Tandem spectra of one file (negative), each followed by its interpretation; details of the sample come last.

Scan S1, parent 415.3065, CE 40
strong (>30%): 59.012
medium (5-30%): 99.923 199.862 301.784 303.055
Best ion formula, uncertain: C23H43O6-. RT = 727 s

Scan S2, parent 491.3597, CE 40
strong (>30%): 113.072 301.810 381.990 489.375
Best ion formula, uncertain: C26H51O8-. A better scan would help confirm this. Much of the strong signal is not assigned to this ion. RT = 728 s

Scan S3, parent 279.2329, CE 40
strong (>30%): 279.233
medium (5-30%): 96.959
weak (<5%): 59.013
Ion formula C18H31O2-; adduct and structure open. A better scan would help confirm this. RT = 728 s

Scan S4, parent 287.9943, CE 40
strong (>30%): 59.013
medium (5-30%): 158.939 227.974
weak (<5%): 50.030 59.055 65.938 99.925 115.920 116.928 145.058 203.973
Ranked ion formulas (unconfirmed): C8H8N3O5P2- (60% of fragment height). RT = 728 s

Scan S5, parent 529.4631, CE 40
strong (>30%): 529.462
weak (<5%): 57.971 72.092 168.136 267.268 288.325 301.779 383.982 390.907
Best ion formula, uncertain: C35H61O3-. RT = 728 s

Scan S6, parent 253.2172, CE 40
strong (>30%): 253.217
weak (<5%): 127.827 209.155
Best ion formula, uncertain: C16H29O2-. A better scan would help confirm this. RT = 729 s.
Fragment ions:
  253.217: C16H29O2- precursor
  209.155: C13H21O2- (loss of C3H8)

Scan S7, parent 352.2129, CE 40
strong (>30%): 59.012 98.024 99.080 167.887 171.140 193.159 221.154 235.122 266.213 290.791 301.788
Best ion formula, uncertain: C19H30NO5-. A better scan would help confirm this. RT = 729 s

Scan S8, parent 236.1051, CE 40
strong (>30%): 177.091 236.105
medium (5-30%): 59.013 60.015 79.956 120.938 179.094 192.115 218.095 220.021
Losses from the precursor: H2O to 218.095, CO2 to 192.115. RT = 730 s

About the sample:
Instrument: Thermo Q Exactive HF hybrid Orbitrap
Sample: run type: blank
Dataset: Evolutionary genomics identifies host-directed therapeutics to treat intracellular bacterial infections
